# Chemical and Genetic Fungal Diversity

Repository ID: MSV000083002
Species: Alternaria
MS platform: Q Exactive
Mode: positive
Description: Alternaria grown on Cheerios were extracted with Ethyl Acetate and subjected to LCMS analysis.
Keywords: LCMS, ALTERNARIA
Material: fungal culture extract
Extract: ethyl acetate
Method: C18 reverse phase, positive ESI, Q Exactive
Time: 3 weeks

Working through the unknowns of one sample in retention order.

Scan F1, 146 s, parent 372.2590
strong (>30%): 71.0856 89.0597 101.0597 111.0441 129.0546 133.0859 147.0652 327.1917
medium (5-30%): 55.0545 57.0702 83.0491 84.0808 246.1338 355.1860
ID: Likely formula C16H34O8 ([M+NH4]+, ion C16H38NO8+). A better scan would help confirm this. Estimated probability 0.89.
Possible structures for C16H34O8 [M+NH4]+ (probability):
- CCOCCOCCOCCOCCOCCOCCOCCO (0.16)
- not listed (0.84)
Assigned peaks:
- 55.0545 C4H7+
- 57.0702 C4H9+
- 71.0856 C5H11+
- 83.0491 C5H7O+
- 89.0597 C4H9O2+
- 101.0597 C5H9O2+
- 111.0441 C6H7O2+
- 129.0546 C6H9O3+
- 133.0859 C6H13O3+
- 147.0652 C6H11O4+

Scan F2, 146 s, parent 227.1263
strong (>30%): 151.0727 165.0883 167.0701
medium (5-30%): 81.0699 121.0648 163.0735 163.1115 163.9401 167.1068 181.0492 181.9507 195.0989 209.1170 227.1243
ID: Neutral losses: H2O to 209.1170, CH2O2 + H2O to 163.1115. Small ions: 167.1068 C10H15O2+, 163.1115 C11H15O+, 121.0648 C8H9O+, 81.0699 C6H9+.

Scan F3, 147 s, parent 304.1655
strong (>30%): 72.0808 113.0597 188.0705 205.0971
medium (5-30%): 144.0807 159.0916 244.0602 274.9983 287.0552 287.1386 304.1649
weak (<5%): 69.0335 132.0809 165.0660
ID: [M+H]+ of C16H21N3O3; probably Val-trp, CC(C)C(N)C(=O)NC(Cc1c[nH]c2ccccc12)C(=O)O or a near isomer. Estimated probability 0.79.
Possible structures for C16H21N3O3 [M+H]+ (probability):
- Val-trp, CC(C)C(N)C(=O)NC(Cc1c[nH]c2ccccc12)C(=O)O (0.79)
- 2-(2-aminopentanoylamino)-3-(1H-indol-3-yl)propanoic acid, CCCC(N)C(=O)NC(Cc1c[nH]c2ccccc12)C(=O)O (0.04)
- not listed (0.17)
Assigned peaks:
- 72.0808 C4H10N+
- 113.0597 C6H9O2+
- 144.0807 C10H10N+
- 159.0916 C10H11N2+
- 165.0660 C8H9N2O2+
- 188.0705 C11H10NO2+
- 205.0971 C11H13N2O2+ (loss of C5H9NO)
- 287.1386 C16H19N2O3+ (loss of NH3)
- 304.1649 C16H22N3O3+ (precursor)

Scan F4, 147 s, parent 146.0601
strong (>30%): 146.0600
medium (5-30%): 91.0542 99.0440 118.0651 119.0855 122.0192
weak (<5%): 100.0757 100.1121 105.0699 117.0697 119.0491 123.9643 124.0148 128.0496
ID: Ion formula probably C9H8NO+.

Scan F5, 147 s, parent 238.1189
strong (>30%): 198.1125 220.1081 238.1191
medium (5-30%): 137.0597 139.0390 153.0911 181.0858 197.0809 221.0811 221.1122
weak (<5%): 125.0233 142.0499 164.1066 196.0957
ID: Ion formula probably C11H16N3O3+. A better scan would help confirm this. Estimated probability 0.68.
Assigned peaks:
- 125.0233 C6H5O3+
- 137.0597 C8H9O2+
- 139.0390 C7H7O3+ (loss of C4H9N3)
- 142.0499 C6H8NO3+ (loss of C5H8N2)
- 153.0911 C9H13O2+ (loss of C2H3N3O)
- 164.1066 C10H14NO+ (loss of CH2N2O2)
- 181.0858 C10H13O3+ (loss of CH3N3)
- 198.1125 C10H16NO3+ (loss of CN2)
- 220.1081 C11H14N3O2+ (loss of H2O)
- 238.1191 C11H16N3O3+ (precursor)

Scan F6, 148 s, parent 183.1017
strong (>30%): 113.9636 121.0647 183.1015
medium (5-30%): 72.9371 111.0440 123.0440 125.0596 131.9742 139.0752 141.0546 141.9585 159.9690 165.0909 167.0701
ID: The ion is C10H15O3+. Estimated probability 1.00.
Assigned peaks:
- 111.0440 C6H7O2+ (loss of C4H8O)
- 121.0647 C8H9O+ (loss of C2H6O2)
- 123.0440 C7H7O2+ (loss of C3H8O)
- 125.0596 C7H9O2+ (loss of C3H6O)
- 139.0752 C8H11O2+ (loss of C2H4O)
- 141.0546 C7H9O3+ (loss of C3H6)
- 165.0909 C10H13O2+ (loss of H2O)
- 167.0701 C9H11O3+ (loss of CH4)
- 183.1015 C10H15O3+ (precursor)

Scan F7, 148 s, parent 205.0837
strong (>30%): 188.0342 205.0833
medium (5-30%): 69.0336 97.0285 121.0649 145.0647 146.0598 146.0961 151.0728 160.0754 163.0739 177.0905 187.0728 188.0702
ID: Neutral losses: H2O to 187.0728, C2H2O to 163.0739. Small ions: 121.0649 C8H9O+, 97.0285 C5H5O2+, 69.0336 C4H5O+.

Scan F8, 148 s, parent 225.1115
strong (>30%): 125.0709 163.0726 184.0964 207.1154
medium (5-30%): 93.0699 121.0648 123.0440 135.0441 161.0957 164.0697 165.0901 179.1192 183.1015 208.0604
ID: The ion is C12H17O4+. A better scan would help confirm this. Much of the strong signal is not assigned to this ion.

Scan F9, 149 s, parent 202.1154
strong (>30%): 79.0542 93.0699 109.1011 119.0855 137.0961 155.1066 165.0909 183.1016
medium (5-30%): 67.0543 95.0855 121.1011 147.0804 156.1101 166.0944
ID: Likely formula C10H16O4 ([M+H]+, ion C10H17O4+). The selected precursor is its M+1 isotope peak. Estimated probability 0.87.

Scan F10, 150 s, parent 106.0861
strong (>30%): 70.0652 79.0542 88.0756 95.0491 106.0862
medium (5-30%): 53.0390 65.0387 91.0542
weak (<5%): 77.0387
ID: The ion is C4H12NO2+.

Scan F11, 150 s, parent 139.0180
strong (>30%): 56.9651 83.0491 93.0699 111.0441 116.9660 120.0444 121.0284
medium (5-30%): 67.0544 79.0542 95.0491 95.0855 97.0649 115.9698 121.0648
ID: No confident match or formula.

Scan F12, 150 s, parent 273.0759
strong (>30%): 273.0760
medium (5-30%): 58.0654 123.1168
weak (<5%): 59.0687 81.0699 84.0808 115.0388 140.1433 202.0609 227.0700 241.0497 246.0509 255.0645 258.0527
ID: Ion formula probably C15H13O5+.

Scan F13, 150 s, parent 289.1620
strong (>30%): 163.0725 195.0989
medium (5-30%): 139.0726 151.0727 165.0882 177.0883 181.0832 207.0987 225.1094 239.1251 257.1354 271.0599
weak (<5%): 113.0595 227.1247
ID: Ion formula probably C10H21N6O4+.

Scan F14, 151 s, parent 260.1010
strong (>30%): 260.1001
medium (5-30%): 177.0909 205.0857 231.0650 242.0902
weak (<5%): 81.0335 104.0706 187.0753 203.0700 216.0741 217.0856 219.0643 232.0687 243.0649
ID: Ion formula probably C11H15N3NaO3+. Another ion of the same compound would help confirm this. Estimated probability 0.63.
Assigned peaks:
- 81.0335 C5H5O+
- 104.0706 C4H10NO2+
- 216.0741 C9H11N3NaO2+ (loss of C2H4O)
- 242.0902 C11H13N3NaO2+ (loss of H2O)
- 260.1001 C11H15N3NaO3+ (precursor)

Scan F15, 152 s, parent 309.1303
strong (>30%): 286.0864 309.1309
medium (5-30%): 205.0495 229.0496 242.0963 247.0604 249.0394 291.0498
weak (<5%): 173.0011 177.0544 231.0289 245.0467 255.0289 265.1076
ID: The ion is C14H22NaO6+. A better scan would help confirm this.

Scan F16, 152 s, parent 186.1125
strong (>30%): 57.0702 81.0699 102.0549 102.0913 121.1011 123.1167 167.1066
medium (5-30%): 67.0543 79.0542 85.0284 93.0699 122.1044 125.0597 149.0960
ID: Likely formula C9H15NO3 ([M+H]+, ion C9H16NO3+). A better scan would help confirm this. Estimated probability 0.77.
Possible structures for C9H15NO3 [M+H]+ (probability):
- CC(=O)CC(=O)NC(=O)CC(C)C (in silico) (0.06)
- 2-methyl-N-(3-oxobutanoyl)butanamide, CCC(C)C(=O)NC(=O)CC(C)=O (0.05)
- N-(3-oxobutanoyl)pentanamide, CCCCC(=O)NC(=O)CC(C)=O (0.04)
- not listed (0.85)
Assigned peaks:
- 57.0702 C4H9+
- 67.0543 C5H7+
- 79.0542 C6H7+
- 81.0699 C6H9+
- 85.0284 C4H5O2+
- 93.0699 C7H9+ (loss of C2H7NO3)
- 102.0549 C4H8NO2+ (loss of C5H8O)
- 102.0913 C5H12NO+ (loss of C4H4O2)
- 125.0597 C7H9O2+ (loss of C2H7NO)

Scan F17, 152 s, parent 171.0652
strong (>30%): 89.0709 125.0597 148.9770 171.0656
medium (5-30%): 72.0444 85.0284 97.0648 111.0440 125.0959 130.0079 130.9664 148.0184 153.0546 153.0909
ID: Likely formula C8H10O4 ([M+H]+, ion C8H11O4+).

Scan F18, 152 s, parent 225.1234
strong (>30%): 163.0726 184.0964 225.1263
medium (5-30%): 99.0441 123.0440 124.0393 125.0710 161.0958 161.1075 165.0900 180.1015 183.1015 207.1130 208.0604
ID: Neutral losses: H2O to 207.1130, CH3NO to 180.1015, CH2O2 + H2O to 161.1075. Small ions: 161.1075 C10H13N2+, 125.0710 C6H9N2O+, 124.0393 C6H6NO2+, 123.0440 C7H7O2+, 99.0441 C5H7O2+.

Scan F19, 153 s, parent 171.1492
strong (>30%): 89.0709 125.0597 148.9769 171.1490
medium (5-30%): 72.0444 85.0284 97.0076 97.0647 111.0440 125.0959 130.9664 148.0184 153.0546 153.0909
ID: Ion formula probably C9H19N2O+. Much of the strong signal is not assigned to this ion.

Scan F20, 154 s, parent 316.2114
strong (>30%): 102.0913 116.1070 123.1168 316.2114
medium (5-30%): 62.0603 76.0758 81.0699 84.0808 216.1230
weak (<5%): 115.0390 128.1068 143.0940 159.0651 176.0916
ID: [M+H]+ of C16H29NO5; a weak lead is COC(=O)CCC(=O)OCCN1C(C)(C)CC(O)CC1(C)C or something close to it. Class: Fatty Acyls. Estimated probability 0.52.
Possible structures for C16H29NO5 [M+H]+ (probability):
- COC(=O)CCC(=O)OCCN1C(C)(C)CC(O)CC1(C)C (0.21)
- C=C(CC(=O)OC)OOCCN1C(C)(C)CC(O)CC1(C)C (0.06)
- COC(=O)CCC(=O)OCCN1C(C)(C)CCC(O)C1(C)C (0.05)
- COC(=O)CCC(=O)OC1CC(C)(C)N(CCO)C(C)(C)C1 (in silico) (0.03)
- not listed (0.65)
Assigned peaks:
- 62.0603 C2H8NO+
- 76.0758 C3H10NO+
- 81.0699 C6H9+
- 84.0808 C5H10N+
- 102.0913 C5H12NO+
- 115.0390 C5H7O3+
- 116.1070 C6H14NO+
- 123.1168 C9H15+
- 176.0916 C7H14NO4+
- 216.1230 C10H18NO4+
- 316.2114 C16H30NO5+ (precursor)

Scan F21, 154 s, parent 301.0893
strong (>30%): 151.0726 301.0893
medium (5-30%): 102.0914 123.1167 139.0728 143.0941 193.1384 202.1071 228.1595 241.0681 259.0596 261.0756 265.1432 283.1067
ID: Ion formula probably C11H18NaO8+.

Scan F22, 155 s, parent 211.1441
strong (>30%): 57.0702 70.0652 86.0964 170.0843 183.1530
medium (5-30%): 85.0648 114.0914 133.0778 137.0616 138.1296 140.0726 151.0889 155.1568 194.0857
ID: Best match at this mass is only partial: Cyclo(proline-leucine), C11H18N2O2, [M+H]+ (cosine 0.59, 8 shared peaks). Formula candidates: C11H19N2O2+, score 0.13. Small ions: 114.0914 C6H12NO+, 86.0964 C5H12N+, 85.0648 C5H9O+, 70.0652 C4H8N+, 57.0702 C4H9+. Commonly read as 86.0964 (leucine or isoleucine immonium), 70.0652 (proline immonium), though other structures fit.

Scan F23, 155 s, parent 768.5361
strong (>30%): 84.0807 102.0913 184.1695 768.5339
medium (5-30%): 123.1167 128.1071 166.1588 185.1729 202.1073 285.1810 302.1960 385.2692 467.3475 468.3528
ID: Small ions: 166.1588 C11H20N+, 128.1071 C7H14NO+, 123.1167 C9H15+, 102.0913 C5H12NO+, 84.0807 C5H10N+. Commonly read as 84.0807 (lysine or pipecolate immonium), though other structures fit.

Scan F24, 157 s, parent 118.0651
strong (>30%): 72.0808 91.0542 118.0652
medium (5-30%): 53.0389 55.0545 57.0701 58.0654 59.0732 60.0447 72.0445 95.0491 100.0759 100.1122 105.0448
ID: Ion formula probably C8H8N+. Estimated probability 0.75.
Assigned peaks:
- 53.0389 C4H5+ (loss of C4H3N)
- 91.0542 C7H7+ (loss of HCN)
- 118.0652 C8H8N+ (precursor)

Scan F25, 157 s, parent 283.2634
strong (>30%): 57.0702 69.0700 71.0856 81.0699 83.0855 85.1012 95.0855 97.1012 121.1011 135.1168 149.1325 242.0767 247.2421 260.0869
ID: Neutral losses: 2 H2O to 247.2421. Small ions: 97.1012 C7H13+, 95.0855 C7H11+, 85.1012 C6H13+, 83.0855 C6H11+, 81.0699 C6H9+, 71.0856 C5H11+, 69.0700 C5H9+, 57.0702 C4H9+.

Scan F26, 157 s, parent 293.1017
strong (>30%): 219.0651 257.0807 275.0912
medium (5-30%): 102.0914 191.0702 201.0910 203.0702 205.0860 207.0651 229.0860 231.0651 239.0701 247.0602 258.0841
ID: [M+H]+ of C15H16O6; probably Altenuene, COc1cc(O)c2c(c1)C1=CC(O)C(O)CC1(C)OC2=O or a near isomer. Estimated probability 0.76.
Possible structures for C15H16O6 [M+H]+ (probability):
- Altenuene, COc1cc(O)c2c(c1)C1=CC(O)C(O)CC1(C)OC2=O (0.48)
- COc1cc(O)c2c(c1)C1=C(C)CC(O)C(O)C1OC2=O (0.06)
- not listed (0.46)
Assigned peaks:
- 191.0702 C11H11O3+
- 201.0910 C13H13O2+ (loss of C2H4O4)
- 203.0702 C12H11O3+ (loss of C3H6O3)
- 205.0860 C12H13O3+ (loss of C3H4O3)
- 207.0651 C11H11O4+ (loss of C4H6O2)
- 219.0651 C12H11O4+ (loss of C3H6O2)
- 229.0860 C14H13O3+ (loss of CH2O2 + H2O)
- 231.0651 C13H11O4+ (loss of C2H6O2)
- 239.0701 C15H11O3+ (loss of 3 H2O)
- 247.0602 C13H11O5+ (loss of C2H6O)
- 257.0807 C15H13O4+ (loss of 2 H2O)
- 275.0912 C15H15O5+ (loss of H2O)

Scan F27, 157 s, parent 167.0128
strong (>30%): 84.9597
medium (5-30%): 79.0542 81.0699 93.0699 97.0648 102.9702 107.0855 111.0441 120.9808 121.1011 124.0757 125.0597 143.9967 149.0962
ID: Reads as calcium adduct ion (CaC5H7N2O2+). A better scan would help confirm this. Estimated probability 0.87.

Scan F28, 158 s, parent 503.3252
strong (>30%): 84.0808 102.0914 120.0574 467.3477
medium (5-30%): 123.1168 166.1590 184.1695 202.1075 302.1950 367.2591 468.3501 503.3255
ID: Neutral losses: HCl to 467.3477. Small ions: 166.1590 C11H20N+, 123.1168 C9H15+, 102.0914 C5H12NO+, 84.0808 C5H10N+. Commonly read as 84.0808 (lysine or pipecolate immonium), though other structures fit.

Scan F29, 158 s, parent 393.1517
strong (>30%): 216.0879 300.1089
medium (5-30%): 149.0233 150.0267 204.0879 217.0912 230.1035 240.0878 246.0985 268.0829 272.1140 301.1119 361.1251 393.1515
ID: [M+H]+ of C16H20N6O6; best candidate, uncertain: COC(=O)NC(C(=O)OC)C(O)Cc1c(C)nc2n(C)c3nc[nH]c3c(=O)n12. Estimated probability 0.67.
Possible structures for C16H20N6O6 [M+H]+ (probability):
- COC(=O)NC(C(=O)OC)C(O)Cc1c(C)nc2n(C)c3nc[nH]c3c(=O)n12 (0.67)
- COC(=O)NC(CC(O)c1c(C)nc2n(C)c3nc[nH]c3c(=O)n12)C(=O)OC (in silico) (0.03)
- not listed (0.30)
Assigned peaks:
- 149.0233 C8H5O3+
- 204.0879 C9H10N5O+
- 216.0879 C10H10N5O+
- 230.1035 C11H12N5O+
- 240.0878 C12H10N5O+
- 246.0985 C11H12N5O2+
- 268.0829 C13H10N5O2+
- 272.1140 C13H14N5O2+
- 300.1089 C14H14N5O3+ (loss of C2H7NO3)
- 361.1251 C15H17N6O5+ (loss of CH4O)
- 393.1515 C16H21N6O6+ (precursor)
